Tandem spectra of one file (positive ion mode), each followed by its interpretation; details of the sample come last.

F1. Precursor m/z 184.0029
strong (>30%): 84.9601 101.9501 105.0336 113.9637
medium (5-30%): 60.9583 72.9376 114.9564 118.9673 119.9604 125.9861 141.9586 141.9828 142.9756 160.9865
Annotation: Likely inorganic or metal-containing ion. Eluted at 2360 s.

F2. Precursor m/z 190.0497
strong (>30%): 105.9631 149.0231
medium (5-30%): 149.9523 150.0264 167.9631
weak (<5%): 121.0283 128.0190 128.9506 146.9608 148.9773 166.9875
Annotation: Best ion formula, uncertain: C10H8NO3+. Eluted at 2371 s.
Assigned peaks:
149.0231 C8H5O3+

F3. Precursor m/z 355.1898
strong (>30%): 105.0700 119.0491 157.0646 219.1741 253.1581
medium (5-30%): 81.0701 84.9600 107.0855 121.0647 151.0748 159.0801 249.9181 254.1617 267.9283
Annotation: Likely formula C22H26O4 ([M+H]+, ion C22H27O4+). Likely class: Steroids and steroid derivatives. Eluted at 2372 s.
Possible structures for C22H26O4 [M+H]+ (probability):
CC(=O)Oc1ccc2c(c1)C=CC1C2CCC2(C)C(OC(C)=O)CCC12 (in silico), p=0.11
something else, p=0.89
Assigned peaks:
81.0701 C6H9+
105.0700 C8H9+
107.0855 C8H11+
119.0491 C8H7O+
121.0647 C8H9O+
151.0748 C9H11O2+
157.0646 C11H9O+
159.0801 C11H11O+
219.1741 C15H23O+
253.1581 C18H21O+

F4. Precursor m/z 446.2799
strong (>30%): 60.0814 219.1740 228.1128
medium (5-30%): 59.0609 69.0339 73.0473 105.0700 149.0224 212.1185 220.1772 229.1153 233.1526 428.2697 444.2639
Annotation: Mass differences fit H2O to 428.2697. Small ions: 105.0700 C8H9+, 69.0339 C4H5O+, 59.0609 C2H7N2+. Eluted at 2371 s.

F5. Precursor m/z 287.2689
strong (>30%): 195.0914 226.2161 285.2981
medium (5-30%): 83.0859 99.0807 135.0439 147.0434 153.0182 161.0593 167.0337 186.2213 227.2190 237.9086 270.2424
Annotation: Best ion formula, uncertain: C16H35N2O2+. Eluted at 2366 s.
Possible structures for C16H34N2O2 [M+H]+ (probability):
N-[2-(2-hydroxyethylamino)ethyl]dodecanamide, CCCCCCCCCCCC(=O)NCCNCCO, p=0.18
N-[2-(2-aminoethoxy)ethyl]dodecanamide, CCCCCCCCCCCC(=O)NCCOCCN, p=0.07
something else, p=0.75
Assigned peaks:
83.0859 C6H11+
99.0807 C6H11O+
186.2213 C12H28N+
226.2161 C14H28NO+
270.2424 C16H32NO2+

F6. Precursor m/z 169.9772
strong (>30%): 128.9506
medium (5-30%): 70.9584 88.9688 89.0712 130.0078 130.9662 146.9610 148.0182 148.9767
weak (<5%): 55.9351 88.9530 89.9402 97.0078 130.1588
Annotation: Likely inorganic or metal-containing ion. Eluted at 2357 s.

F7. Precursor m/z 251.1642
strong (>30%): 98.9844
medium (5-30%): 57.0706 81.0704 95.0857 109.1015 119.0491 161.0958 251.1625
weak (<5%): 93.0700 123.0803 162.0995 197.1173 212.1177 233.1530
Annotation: Likely formula C15H22O3 ([M+H]+, ion C15H23O3+). Much of the strong signal is not assigned to this ion. Eluted at 2377 s.

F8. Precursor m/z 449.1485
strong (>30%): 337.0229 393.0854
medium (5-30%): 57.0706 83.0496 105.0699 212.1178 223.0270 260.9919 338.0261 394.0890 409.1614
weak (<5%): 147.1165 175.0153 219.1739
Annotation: Best ion formula, uncertain: C19H31O8P2+. Eluted at 2379 s.

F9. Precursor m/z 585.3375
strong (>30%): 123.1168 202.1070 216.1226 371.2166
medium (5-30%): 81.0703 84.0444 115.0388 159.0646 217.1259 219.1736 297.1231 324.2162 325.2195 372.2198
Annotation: Best ion formula, uncertain: C29H49N2O10+. Eluted at 2364 s.
Assigned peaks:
81.0703 C6H9+
84.0444 C4H6NO+
115.0388 C5H7O3+
123.1168 C9H15+
159.0646 C7H11O4+
202.1070 C9H16NO4+
216.1226 C10H18NO4+
297.1231 C17H17N2O3+

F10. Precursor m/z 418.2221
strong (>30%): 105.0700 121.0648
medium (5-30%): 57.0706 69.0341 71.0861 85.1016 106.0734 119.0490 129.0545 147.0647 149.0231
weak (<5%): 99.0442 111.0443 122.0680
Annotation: Best ion formula, uncertain: C23H32NO6+. Eluted at 2371 s.
Assigned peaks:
57.0706 C4H9+
69.0341 C4H5O+
71.0861 C5H11+
85.1016 C6H13+
105.0700 C8H9+
111.0443 C6H7O2+
119.0490 C8H7O+
121.0648 C8H9O+
129.0545 C6H9O3+
147.0647 C6H11O4+
149.0231 C8H5O3+

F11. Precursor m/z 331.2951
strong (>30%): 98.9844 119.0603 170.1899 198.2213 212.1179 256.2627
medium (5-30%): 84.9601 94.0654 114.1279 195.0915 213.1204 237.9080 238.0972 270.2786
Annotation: Mass differences fit C2H5NO2 to 256.2627. Small ions: 119.0603 C7H7N2+, 114.1279 C7H16N+, 94.0654 C6H8N+. Eluted at 2380 s.

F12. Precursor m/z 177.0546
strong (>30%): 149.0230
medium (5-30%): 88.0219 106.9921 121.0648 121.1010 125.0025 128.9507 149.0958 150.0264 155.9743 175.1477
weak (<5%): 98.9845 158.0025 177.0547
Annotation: [M+H-H2O]+ of C10H10O4; a weak lead is Monoethyl phthalate, CCOC(=O)c1ccccc1C(=O)O or something close to it. Eluted at 2364 s.
Possible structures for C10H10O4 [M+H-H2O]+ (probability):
Monoethyl phthalate, CCOC(=O)c1ccccc1C(=O)O, p=0.20
something else, p=0.80
Assigned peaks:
121.0648 C8H9O+
149.0230 C8H5O3+
177.0547 precursor

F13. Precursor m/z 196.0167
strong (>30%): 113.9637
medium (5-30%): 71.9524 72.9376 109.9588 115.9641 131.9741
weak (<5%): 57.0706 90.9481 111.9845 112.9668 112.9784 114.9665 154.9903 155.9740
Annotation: Likely inorganic or metal-containing ion. Eluted at 2356 s.

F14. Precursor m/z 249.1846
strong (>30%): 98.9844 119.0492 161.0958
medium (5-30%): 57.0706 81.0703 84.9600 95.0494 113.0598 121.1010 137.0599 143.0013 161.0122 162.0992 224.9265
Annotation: Likely formula C16H24O2 ([M+H]+, ion C16H25O2+). Eluted at 2382 s.
Assigned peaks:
57.0706 C4H9+
81.0703 C6H9+
95.0494 C6H7O+
113.0598 C6H9O2+
119.0492 C8H7O+
121.1010 C9H13+
137.0599 C8H9O2+
161.0958 C11H13O+

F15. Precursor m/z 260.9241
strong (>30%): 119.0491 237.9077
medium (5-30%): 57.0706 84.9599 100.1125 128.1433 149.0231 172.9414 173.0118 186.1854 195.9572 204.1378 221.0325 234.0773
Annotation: Not annotated. Eluted at 2360 s.

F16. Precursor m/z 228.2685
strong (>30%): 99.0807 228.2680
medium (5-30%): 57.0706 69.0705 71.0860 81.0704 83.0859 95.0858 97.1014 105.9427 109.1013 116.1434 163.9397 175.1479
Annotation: The ion is C15H34N+. Eluted at 2368 s.

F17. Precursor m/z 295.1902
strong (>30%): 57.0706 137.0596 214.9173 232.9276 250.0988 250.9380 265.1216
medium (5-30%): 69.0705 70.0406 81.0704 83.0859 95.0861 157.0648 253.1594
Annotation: Likely formula C17H26O4 ([M+H]+, ion C17H27O4+). Much of the strong signal is not assigned to this ion. Eluted at 2382 s.

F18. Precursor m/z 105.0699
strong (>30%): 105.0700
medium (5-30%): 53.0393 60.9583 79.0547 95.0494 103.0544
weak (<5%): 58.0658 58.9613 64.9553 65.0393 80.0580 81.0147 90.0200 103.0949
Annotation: The ion is C8H9+. Eluted at 2380 s.

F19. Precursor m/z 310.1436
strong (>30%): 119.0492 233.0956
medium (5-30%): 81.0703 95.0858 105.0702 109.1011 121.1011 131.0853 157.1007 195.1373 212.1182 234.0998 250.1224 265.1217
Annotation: Best ion formula, uncertain: C19H20NO3+. Eluted at 2378 s.
Assigned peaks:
81.0703 C6H9+
95.0858 C7H11+
105.0702 C8H9+
109.1011 C8H13+
119.0492 C8H7O+
121.1011 C9H13+
131.0853 C10H11+
157.1007 C12H13+
233.0956 C17H13O+
250.1224 C17H16NO+
265.1217 C18H17O2+

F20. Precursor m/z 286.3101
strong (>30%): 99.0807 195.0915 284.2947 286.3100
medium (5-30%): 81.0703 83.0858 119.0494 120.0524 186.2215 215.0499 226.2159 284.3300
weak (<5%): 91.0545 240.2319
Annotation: Small ions: 83.0858 C6H11+, 81.0703 C6H9+. Eluted at 2377 s.

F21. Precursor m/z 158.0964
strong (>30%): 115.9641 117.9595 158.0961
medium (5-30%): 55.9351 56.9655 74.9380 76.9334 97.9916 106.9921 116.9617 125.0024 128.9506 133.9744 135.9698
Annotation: No confident match or formula. Eluted at 2363 s.

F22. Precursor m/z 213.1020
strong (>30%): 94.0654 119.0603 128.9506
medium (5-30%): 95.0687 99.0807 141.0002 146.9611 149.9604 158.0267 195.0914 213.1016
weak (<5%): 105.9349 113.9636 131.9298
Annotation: Likely 1,3-Diphenylurea, O=C(Nc1ccccc1)Nc1ccccc1 (C13H12N2O, [M+H]+). Eluted at 2361 s.
Possible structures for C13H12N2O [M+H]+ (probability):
1,3-Diphenylurea, O=C(Nc1ccccc1)Nc1ccccc1, p=0.73
something else, p=0.27
Assigned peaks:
94.0654 C6H8N+ (*Nc1ccccc1)
119.0603 C7H7N2+
195.0914 C13H11N2+
213.1016 precursor

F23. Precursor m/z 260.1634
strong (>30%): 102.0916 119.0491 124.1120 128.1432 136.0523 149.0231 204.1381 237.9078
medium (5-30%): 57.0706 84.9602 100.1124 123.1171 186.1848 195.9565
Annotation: Small ions: 128.1432 C8H18N+, 124.1120 C8H14N+, 123.1171 C9H15+, 102.0916 C5H12NO+, 100.1124 C6H14N+. Eluted at 2373 s.

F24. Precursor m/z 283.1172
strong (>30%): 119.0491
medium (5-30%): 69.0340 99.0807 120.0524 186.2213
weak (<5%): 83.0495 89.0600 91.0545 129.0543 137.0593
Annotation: Ranked ion formulas (unconfirmed): C14H19O6+, score 0.74. Top candidate: [M+H]+ of C14H18O6. Assuming C14H19O6+: fragment formulas: 119.0491 C8H7O+, 99.0807 C6H11O+, 69.0340 C4H5O+. Eluted at 2362 s.

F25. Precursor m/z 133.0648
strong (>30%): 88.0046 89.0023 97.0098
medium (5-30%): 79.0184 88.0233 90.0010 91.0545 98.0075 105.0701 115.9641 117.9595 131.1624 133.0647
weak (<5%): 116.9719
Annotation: Best ion formula, uncertain: C9H9O+. The call may need more than this one scan. Much of the strong signal is not assigned to this ion. Eluted at 2356 s.

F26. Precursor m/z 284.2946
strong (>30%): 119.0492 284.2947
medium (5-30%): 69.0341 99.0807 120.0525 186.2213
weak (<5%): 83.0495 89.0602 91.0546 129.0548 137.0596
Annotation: The ion is C18H38NO+. Eluted at 2381 s.

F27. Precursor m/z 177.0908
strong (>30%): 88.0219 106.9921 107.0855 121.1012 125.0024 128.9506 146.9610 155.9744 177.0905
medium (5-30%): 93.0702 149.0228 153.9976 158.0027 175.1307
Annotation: Best ion formula, uncertain: C11H13O2+. Much of the strong signal is not assigned to this ion. Eluted at 2356 s.

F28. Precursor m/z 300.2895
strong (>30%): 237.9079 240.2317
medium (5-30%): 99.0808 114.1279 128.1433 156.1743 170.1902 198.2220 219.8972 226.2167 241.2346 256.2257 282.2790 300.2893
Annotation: Best ion formula, uncertain: C18H38NO2+. Eluted at 2372 s.
Assigned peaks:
99.0808 C6H11O+
114.1279 C7H16N+
128.1433 C8H18N+
156.1743 C10H22N+
170.1902 C11H24N+
198.2220 C13H28N+
226.2167 C14H28NO+
240.2317 C15H30NO+
282.2790 C18H36NO+
300.2893 precursor

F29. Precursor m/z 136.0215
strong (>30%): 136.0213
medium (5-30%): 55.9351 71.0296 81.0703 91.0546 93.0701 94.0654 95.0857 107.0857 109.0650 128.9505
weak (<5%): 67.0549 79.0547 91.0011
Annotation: Best ion formula, uncertain: C7H6NS+. The call may need more than this one scan. Eluted at 2359 s.

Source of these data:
Organism or sample type: Nelumbo nucifera
MS platform: Q Exactive
Study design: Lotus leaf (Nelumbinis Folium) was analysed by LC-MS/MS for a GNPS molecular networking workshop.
This injection: method: Q Exactive; material: leaf
Dataset: Workshop molecular network
